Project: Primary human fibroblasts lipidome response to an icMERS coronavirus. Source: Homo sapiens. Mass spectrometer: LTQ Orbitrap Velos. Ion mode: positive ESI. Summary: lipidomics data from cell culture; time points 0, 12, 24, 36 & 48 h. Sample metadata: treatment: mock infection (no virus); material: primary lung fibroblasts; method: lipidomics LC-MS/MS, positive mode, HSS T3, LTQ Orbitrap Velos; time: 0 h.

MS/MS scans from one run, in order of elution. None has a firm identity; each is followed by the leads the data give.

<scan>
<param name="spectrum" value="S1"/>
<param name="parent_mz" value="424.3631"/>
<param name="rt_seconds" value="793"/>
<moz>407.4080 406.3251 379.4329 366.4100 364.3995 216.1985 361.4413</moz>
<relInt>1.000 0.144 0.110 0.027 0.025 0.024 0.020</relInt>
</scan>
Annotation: Ion formula C22H50NO6+; adduct and structure open. A better scan would help confirm this. Much of the strong signal is not assigned to this ion.

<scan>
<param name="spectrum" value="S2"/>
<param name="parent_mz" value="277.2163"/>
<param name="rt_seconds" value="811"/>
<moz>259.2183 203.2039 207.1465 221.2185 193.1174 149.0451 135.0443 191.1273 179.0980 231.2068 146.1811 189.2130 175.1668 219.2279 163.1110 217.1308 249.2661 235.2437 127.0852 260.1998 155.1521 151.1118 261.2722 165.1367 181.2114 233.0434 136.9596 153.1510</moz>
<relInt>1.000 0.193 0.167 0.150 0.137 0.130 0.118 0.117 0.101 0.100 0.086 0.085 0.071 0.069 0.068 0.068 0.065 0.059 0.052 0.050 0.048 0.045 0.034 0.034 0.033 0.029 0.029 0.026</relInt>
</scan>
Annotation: Ion formula C18H29O2+; adduct and structure open. A better scan would help confirm this. Much of the strong signal is not assigned to this ion.

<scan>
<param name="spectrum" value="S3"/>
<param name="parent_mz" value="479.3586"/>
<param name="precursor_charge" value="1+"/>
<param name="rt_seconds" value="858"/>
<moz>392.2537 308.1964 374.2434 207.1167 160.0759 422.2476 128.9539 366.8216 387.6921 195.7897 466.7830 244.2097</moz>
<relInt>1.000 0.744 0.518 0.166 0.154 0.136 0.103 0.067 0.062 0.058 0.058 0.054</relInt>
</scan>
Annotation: Tentative formulas, best first: C26H47N4O4+ (64% of fragment height).

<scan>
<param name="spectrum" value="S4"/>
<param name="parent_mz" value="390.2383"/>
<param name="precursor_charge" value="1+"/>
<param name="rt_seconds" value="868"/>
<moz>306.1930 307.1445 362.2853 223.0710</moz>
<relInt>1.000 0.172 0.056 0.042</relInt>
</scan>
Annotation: Tentative formulas, best first: C21H32N3O4+ (61% of fragment height).

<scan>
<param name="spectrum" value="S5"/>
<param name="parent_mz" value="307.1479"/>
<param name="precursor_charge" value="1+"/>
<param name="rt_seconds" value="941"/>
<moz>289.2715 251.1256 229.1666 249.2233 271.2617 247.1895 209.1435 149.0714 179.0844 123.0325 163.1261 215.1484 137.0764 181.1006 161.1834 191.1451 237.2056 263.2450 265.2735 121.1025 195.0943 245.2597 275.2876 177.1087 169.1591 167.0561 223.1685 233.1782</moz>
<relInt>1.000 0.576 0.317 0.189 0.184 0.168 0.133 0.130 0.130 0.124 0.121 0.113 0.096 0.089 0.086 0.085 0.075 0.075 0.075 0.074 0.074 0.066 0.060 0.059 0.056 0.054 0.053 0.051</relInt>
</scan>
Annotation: Low-mass fragments fit 169.1591 C11H21O+, 167.0561 C6H7N4O2+.

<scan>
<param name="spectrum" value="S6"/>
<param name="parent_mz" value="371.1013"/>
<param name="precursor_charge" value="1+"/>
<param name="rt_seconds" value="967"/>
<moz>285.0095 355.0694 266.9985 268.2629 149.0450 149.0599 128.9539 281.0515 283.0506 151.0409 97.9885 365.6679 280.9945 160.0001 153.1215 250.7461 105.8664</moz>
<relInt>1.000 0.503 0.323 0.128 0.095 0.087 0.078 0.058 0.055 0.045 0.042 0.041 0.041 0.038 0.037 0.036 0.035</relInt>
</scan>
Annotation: Reads as siloxane background ion.

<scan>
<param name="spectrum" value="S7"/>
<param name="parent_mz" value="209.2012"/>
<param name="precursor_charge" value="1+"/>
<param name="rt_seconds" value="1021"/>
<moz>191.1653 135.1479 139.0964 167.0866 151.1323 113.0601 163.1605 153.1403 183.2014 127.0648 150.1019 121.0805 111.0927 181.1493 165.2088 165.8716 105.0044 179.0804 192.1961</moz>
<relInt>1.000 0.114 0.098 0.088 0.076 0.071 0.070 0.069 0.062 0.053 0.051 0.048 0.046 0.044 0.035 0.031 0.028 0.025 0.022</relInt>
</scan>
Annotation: Unassigned.

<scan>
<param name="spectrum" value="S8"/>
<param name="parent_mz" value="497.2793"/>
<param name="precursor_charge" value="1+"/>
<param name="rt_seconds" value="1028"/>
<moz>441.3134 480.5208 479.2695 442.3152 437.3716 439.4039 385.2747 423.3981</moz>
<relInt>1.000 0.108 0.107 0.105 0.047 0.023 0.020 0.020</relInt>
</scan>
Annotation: Ion formula C28H43NaO4P+; adduct and structure open. This ion alone may not settle the call. Much of the strong signal is not assigned to this ion.
